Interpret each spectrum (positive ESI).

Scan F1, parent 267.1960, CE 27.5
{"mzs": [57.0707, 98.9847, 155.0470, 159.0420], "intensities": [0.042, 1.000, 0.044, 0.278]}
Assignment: Best ion formula, uncertain: C16H27O3+. A better scan would help confirm this. Much of the strong signal is not assigned to this ion. The spectrum may be mixed. RT = 109 s

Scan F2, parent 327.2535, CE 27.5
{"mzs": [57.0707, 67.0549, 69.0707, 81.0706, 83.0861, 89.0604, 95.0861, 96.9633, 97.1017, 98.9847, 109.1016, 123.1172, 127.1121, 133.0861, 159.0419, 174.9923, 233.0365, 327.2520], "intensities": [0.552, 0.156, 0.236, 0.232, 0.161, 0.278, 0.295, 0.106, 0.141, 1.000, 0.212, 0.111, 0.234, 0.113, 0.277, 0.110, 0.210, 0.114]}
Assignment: The ion is C19H35O4+. Possibly formed in the source. (p = 0.92) The spectrum may be mixed. RT = 109 s

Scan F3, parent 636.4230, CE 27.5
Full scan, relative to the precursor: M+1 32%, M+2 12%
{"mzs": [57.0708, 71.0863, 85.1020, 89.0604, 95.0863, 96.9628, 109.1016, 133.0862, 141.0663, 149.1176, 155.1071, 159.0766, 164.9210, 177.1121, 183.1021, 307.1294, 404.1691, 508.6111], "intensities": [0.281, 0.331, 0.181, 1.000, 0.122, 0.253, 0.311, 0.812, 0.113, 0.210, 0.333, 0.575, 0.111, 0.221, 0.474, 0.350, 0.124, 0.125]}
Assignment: By mass alone: 159.0766 C6H11N2O3+, 155.1071 C9H15O2+, 133.0862 C6H13O3+, 89.0604 C4H9O2+, 71.0863 C5H11+. Candidate ion formulas, none certain: C34H58N3O8+ 0.65. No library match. RT = 112 s

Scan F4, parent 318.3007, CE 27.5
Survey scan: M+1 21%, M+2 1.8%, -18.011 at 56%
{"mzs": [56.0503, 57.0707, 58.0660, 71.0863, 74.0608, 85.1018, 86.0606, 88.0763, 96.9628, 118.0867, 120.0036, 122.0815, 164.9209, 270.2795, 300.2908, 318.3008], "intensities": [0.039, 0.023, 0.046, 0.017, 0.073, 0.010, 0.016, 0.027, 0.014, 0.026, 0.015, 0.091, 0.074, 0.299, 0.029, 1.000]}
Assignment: Tentatively N,N-bis(2-hydroxyethyl)tetradecan-1-amine oxide, CCCCCCCCCCCCCC[N+]([O-])(CCO)CCO or a related isomer (C18H39NO3, [M+H]+). Likely class: Organonitrogen compounds. (p = 0.67). RT = 113 s.
Ranked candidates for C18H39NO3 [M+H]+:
  67% N,N-bis(2-hydroxyethyl)tetradecan-1-amine oxide, CCCCCCCCCCCCCC[N+]([O-])(CCO)CCO
  33% something else

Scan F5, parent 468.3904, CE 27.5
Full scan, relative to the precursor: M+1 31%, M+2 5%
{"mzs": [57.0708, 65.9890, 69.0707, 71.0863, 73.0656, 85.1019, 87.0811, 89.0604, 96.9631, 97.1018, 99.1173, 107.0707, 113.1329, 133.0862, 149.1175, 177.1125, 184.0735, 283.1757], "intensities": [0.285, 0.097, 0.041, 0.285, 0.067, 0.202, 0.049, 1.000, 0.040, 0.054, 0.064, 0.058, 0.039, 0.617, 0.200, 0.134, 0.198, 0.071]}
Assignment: Fragment formulas: 283.1757 C12H27O7+, 149.1175 C7H17O3+, 85.1019 C6H13+, 73.0656 C4H9O+, 71.0863 C5H11+, 57.0708 C4H9+. Tentatively Hexaethylene glycol monododecyl ether, CCCCCCCCCCCCOCCOCCOCCOCCOCCOCCO or a related isomer (C24H50O7, [M+NH4]+). Likely class: Organooxygen compounds. (p = 0.55). RT = 113 s.
Ranked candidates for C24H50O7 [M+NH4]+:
  55% Hexaethylene glycol monododecyl ether, CCCCCCCCCCCCOCCOCCOCCOCCOCCOCCO
  45% something else

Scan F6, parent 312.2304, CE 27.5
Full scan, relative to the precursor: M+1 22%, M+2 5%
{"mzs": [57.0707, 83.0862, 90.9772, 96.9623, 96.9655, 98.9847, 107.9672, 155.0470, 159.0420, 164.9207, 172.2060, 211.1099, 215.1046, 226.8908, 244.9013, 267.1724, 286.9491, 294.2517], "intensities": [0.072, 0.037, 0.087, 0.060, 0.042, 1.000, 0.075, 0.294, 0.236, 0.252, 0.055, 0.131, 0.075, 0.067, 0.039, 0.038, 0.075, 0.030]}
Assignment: Best ion formula, uncertain: C14H35NO4P+. Likely class: Organic phosphoric acids and derivatives. A better scan would help confirm this. (p = 0.71). RT = 114 s

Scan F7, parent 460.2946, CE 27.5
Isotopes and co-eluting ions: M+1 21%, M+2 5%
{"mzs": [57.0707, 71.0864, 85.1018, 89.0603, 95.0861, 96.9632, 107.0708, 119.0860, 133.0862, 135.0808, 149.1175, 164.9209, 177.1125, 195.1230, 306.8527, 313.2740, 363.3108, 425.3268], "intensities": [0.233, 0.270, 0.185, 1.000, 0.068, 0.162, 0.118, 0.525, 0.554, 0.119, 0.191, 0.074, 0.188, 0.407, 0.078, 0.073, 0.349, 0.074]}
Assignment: Peaks explained: 195.1230 C8H19O5+, 133.0862 C6H13O3+, 119.0860 C9H11+, 89.0603 C4H9O2+. Best ion formula, uncertain: C20H46NO8S+. (p = 0.58). RT = 114 s.
Ranked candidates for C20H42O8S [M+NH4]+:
  44% CCCCCCCCCCCCOCCOCCOCCOCCOS(=O)(=O)O
  56% something else

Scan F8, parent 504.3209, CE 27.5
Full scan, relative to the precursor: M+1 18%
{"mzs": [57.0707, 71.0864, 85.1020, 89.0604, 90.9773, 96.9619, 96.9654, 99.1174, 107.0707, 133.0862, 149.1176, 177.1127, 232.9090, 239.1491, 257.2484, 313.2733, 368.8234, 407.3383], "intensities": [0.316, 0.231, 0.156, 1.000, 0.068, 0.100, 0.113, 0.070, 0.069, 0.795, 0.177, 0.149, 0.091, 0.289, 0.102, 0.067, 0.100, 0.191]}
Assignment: Tentatively C12-alkyl-5-ethoxy-sulfate, CCCCCCCCCCCCOCCOCCOCCOCCOCCOS(=O)(=O)O or a related isomer (C22H46O9S, [M+NH4]+). (p = 0.55). RT = 114 s.
Ranked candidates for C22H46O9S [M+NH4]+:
  55% C12-alkyl-5-ethoxy-sulfate, CCCCCCCCCCCCOCCOCCOCCOCCOCCOS(=O)(=O)O
  45% something else

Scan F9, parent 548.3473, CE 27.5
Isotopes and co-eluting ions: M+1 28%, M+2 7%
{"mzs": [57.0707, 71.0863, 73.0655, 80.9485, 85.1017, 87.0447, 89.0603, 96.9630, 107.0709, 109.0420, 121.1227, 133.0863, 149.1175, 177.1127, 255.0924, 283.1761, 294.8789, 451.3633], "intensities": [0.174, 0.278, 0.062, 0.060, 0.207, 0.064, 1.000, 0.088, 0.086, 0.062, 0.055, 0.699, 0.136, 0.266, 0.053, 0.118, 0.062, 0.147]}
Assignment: Tentatively CCCCCCCCCCCCOCCOCCOCCOCCOCCOCCOS(=O)(=O)O or a related isomer (C24H50O10S, [M+NH4]+). Likely class: Organic sulfuric acids and derivatives. (p = 0.62). RT = 114 s.
Ranked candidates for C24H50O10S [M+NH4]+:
  62% CCCCCCCCCCCCOCCOCCOCCOCCOCCOCCOS(=O)(=O)O
  38% something else

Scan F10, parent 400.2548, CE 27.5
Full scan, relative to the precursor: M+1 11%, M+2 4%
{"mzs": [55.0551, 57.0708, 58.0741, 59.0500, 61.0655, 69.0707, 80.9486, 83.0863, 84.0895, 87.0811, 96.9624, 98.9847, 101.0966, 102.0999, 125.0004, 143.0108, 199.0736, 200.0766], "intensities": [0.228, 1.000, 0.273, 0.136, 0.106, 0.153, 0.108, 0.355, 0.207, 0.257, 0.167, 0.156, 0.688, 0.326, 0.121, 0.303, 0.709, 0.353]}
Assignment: Likely Tri(butoxyethyl)phosphate, CCCCOCCOP(=O)(OCCOCCCC)OCCOCCCC (C18H39O7P, [M+H]+). Likely class: Organic phosphoric acids and derivatives. The selected precursor is its M+1 isotope peak. (p = 0.78). RT = 116 s

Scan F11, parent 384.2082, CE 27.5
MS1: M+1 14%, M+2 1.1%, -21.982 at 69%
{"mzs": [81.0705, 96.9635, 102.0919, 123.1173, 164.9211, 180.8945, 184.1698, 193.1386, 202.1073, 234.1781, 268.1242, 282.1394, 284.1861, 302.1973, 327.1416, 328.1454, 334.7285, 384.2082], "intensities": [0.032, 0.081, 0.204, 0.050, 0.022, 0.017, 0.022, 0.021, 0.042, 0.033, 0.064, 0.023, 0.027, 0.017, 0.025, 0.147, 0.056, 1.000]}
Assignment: Neutral losses: C4H8 to 328.1454. The ion is C18H32NaO7+. The selected precursor is its M+1 isotope peak. RT = 121 s

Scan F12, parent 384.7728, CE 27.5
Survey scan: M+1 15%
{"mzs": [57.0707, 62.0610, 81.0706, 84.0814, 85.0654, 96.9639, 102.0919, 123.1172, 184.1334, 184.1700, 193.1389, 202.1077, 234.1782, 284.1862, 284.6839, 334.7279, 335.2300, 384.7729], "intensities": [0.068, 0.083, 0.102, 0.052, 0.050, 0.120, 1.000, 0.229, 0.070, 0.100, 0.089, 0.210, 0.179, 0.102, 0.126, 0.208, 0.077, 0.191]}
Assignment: By mass alone: 123.1172 C9H15+, 102.0919 C5H12NO+, 85.0654 C5H9O+, 84.0814 C5H10N+, 81.0706 C6H9+. No confident formula. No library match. RT = 121 s

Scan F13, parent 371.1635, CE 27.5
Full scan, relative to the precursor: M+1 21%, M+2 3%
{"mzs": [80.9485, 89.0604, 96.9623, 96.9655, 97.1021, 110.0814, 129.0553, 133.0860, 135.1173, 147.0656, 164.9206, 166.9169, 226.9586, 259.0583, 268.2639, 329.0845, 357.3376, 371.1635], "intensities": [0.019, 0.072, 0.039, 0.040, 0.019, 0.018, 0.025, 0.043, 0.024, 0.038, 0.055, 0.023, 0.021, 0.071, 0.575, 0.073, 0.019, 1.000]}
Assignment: The ion is C25H23O3+. Possibly formed in the source. RT = 124 s

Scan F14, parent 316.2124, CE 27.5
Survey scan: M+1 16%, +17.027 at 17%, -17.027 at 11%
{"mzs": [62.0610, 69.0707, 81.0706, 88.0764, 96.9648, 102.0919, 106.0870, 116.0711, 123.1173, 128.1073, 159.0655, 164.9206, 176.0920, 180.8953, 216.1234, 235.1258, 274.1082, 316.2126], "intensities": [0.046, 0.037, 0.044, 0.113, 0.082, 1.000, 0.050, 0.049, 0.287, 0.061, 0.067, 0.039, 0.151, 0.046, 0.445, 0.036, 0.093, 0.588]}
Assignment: Tentatively COC(=O)CCC(=O)OCCN1C(C)(C)CC(O)CC1(C)C (C16H29NO5, [M+H]+). (p = 0.58). RT = 125 s.
Ranked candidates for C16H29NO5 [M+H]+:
  58% COC(=O)CCC(=O)OCCN1C(C)(C)CC(O)CC1(C)C
  7% C=C(CC(=O)OC)OOCCN1C(C)(C)CC(O)CC1(C)C
  5% COC(=O)CCC(=O)OCCN1C(C)(C)CCC(O)C1(C)C
  30% something else

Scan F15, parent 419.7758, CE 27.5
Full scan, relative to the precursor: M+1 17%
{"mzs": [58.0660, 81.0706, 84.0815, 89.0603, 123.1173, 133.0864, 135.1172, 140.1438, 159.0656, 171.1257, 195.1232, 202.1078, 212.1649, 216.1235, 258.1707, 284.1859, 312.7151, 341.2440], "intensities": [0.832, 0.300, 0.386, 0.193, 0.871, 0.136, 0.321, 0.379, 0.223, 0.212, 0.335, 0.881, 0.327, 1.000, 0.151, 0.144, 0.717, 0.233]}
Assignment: By mass alone: 140.1438 C9H18N+, 135.1172 C10H15+, 123.1173 C9H15+, 84.0815 C5H10N+, 81.0706 C6H9+. No confident formula. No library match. RT = 127 s

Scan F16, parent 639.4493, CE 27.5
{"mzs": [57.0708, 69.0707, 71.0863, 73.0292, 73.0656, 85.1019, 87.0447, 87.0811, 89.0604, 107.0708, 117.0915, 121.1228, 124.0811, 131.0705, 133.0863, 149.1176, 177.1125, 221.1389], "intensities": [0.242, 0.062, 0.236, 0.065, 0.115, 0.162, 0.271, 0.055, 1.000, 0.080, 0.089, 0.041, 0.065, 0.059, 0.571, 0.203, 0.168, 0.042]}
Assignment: Likely multiply charged ion. This ion alone may not settle the call. (p = 0.90). RT = 127 s

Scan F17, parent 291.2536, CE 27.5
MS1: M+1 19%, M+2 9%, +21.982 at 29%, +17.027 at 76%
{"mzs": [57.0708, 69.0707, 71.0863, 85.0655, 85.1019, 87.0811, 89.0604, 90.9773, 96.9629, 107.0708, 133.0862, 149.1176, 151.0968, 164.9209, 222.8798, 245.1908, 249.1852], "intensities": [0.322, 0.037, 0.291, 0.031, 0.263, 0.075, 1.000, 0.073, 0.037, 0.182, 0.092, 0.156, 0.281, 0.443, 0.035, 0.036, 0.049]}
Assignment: Fragments: 151.0968 C6H15O4+, 85.1019 C6H13+, 71.0863 C5H11+, 57.0708 C4H9+. Tentatively 2-[2-(2-decoxyethoxy)ethoxy]ethanol, CCCCCCCCCCOCCOCCOCCO or a related isomer (C16H34O4, [M+H]+). Likely class: Organooxygen compounds. (p = 0.60). RT = 128 s.
Ranked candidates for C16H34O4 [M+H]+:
  60% 2-[2-(2-decoxyethoxy)ethoxy]ethanol, CCCCCCCCCCOCCOCCOCCO
  40% something else

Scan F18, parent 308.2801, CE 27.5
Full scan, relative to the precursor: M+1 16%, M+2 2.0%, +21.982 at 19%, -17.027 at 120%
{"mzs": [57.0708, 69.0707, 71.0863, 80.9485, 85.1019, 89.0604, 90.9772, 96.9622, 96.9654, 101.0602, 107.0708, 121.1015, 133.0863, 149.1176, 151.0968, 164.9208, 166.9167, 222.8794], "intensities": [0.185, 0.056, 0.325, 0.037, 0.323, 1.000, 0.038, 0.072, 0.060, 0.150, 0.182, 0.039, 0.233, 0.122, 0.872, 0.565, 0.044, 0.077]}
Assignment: Ion C16H38NO4+, likely [M+NH4]+ of C16H34O4; structure open. Likely class: Organooxygen compounds. (p = 0.85). RT = 129 s.
Ranked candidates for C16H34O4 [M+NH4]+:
  39% 2-[2-(2-decoxyethoxy)ethoxy]ethanol, CCCCCCCCCCOCCOCCOCCO
  16% 2-[2-(2-decan-2-yloxyethoxy)ethoxy]ethanol, CCCCCCCCC(C)OCCOCCOCCO
  3% 2-[2-[2-(3-methylnonoxy)ethoxy]ethoxy]ethanol, CCCCCCC(C)CCOCCOCCOCCO
  3% 2-[2-(2-decan-3-yloxyethoxy)ethoxy]ethanol, CCCCCCCC(CC)OCCOCCOCCO
  39% something else

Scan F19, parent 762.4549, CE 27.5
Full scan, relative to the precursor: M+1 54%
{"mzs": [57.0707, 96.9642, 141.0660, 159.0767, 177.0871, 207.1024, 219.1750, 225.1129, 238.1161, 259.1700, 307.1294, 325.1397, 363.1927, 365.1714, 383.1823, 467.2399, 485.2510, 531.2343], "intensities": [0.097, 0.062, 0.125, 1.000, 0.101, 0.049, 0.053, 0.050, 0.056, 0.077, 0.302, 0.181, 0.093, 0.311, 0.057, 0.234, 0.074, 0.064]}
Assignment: By mass alone: 159.0767 C6H11N2O3+, 141.0660 C6H9N2O2+. No confident formula. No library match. RT = 130 s

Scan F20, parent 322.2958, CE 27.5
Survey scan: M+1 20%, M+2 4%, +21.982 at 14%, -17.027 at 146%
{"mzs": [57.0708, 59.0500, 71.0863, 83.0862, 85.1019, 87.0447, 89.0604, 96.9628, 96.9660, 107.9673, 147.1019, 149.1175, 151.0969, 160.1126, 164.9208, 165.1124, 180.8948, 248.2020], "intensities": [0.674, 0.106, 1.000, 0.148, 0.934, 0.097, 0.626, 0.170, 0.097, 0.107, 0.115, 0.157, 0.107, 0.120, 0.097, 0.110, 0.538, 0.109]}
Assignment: Main product ions: 149.1175 C7H17O3+, 85.1019 C6H13+, 71.0863 C5H11+, 57.0708 C4H9+. Ion C17H40NO4+, likely [M+NH4]+ of C17H36O4; structure open. Likely class: Organooxygen compounds. (p = 0.88). RT = 130 s.
Ranked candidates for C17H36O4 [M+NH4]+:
  27% 2-[2-(2-undecoxyethoxy)ethoxy]ethanol, CCCCCCCCCCCOCCOCCOCCO
  9% 2-[2-[2-(8-methyldecoxy)ethoxy]ethoxy]ethanol, CCC(C)CCCCCCCOCCOCCOCCO
  4% 2-[2-[2-(4-methyldecoxy)ethoxy]ethoxy]ethanol, CCCCCCC(C)CCCOCCOCCOCCO
  3% 2-[2-[2-(2-methyldecoxy)ethoxy]ethoxy]ethanol, CCCCCCCCC(C)COCCOCCOCCO
  3% 2-[2-[2-(3-methyldecoxy)ethoxy]ethoxy]ethanol, CCCCCCCC(C)CCOCCOCCOCCO
  54% something else

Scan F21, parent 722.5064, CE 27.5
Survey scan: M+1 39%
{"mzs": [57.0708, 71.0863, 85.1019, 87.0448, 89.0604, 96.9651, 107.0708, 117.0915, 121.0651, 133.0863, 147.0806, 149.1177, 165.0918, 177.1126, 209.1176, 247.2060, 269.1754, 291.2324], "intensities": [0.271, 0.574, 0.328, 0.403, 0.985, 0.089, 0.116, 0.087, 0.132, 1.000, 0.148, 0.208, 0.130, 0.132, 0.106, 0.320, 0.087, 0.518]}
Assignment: Tentatively CCCCCCCCCc1ccc(OCCOCCOCCOCCOCCOCCOCCOCCOCCOCCOCCO)cc1 or a related isomer (C37H68O12, [M+NH4]+). Likely class: Phenol ethers. (p = 0.52). RT = 130 s.
Ranked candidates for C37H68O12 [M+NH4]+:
  37% CCCCCCCCCc1ccc(OCCOCCOCCOCCOCCOCCOCCOCCOCCOCCOCCO)cc1
  11% CCCCCCC(C)(C)c1ccc(OCCOCCOCCOCCOCCOCCOCCOCCOCCOCCOCCO)cc1
  6% CCC(C)CCC(CC)c1ccc(OCCOCCOCCOCCOCCOCCOCCOCCOCCOCCOCCO)cc1
  46% something else

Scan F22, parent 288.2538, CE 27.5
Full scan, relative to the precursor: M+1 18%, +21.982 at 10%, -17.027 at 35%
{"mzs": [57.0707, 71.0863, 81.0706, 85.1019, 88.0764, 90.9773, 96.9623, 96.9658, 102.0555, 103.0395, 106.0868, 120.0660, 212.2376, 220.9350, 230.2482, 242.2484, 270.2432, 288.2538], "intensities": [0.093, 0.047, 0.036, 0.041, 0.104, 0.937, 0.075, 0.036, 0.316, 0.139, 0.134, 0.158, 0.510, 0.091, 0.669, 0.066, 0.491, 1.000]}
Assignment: Neutral losses: H2O to 270.2432. Peaks explained: 270.2432 C16H32NO2+, 230.2482 C14H32NO+, 212.2376 C14H30N+, 102.0555 C4H8NO2+. Ion C16H34NO3+, likely [M+H]+ of C16H33NO3; structure open. (p = 0.95). RT = 132 s

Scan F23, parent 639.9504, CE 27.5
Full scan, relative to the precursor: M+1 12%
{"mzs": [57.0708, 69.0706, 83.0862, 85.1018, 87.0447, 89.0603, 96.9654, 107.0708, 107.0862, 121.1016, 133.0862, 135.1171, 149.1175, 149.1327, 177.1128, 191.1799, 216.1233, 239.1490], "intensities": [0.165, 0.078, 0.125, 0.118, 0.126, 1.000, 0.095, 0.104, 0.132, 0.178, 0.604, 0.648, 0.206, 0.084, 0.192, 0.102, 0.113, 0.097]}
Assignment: By mass alone: 149.1175 C7H17O3+, 135.1171 C10H15+, 133.0862 C6H13O3+, 121.1016 C9H13+, 89.0603 C4H9O2+. No confident formula. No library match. RT = 135 s

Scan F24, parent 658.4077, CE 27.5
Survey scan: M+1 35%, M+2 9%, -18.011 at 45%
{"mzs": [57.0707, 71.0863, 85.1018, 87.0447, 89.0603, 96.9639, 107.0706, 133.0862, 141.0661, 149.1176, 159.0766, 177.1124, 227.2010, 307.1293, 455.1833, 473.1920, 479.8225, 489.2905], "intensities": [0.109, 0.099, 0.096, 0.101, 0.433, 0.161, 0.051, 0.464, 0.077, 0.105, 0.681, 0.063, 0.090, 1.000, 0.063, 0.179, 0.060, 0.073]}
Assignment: Fragments: 473.1920 C24H29N2O8+, 307.1293 C15H19N2O5+, 159.0766 C6H11N2O3+, 57.0707 C4H9+. Tentatively CCc1cc(CCC(=O)OCCNC(=O)C(=O)NCCOC(=O)CCc2cc(CC)c(O)c(C(C)(C)C)c2)cc(C(C)(C)C)c1O or a related isomer (C36H52N2O8, [M+NH4]+). Likely class: Carboxylic acids and derivatives. (p = 0.50). RT = 135 s

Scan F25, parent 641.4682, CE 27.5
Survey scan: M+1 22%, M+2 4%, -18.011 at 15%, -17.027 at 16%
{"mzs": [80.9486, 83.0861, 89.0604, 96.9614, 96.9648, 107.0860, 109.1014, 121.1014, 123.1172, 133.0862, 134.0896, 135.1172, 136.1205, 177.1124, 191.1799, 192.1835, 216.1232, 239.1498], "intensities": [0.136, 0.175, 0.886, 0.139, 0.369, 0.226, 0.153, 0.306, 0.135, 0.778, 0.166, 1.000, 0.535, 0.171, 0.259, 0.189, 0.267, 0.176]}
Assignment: By mass alone: 135.1172 C10H15+, 133.0862 C6H13O3+, 121.1014 C9H13+, 107.0860 C8H11+, 89.0604 C4H9O2+. No confident formula. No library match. RT = 136 s

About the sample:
Species: Homo sapiens
Acquired on: Thermo Q Exactive Orbitrap
Study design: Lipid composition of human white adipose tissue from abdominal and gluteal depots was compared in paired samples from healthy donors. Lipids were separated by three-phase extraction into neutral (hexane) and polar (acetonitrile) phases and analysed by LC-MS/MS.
Extract: acetonitrile phase (polar lipids)
Material: adipose tissue
Clinical group: healthy
Run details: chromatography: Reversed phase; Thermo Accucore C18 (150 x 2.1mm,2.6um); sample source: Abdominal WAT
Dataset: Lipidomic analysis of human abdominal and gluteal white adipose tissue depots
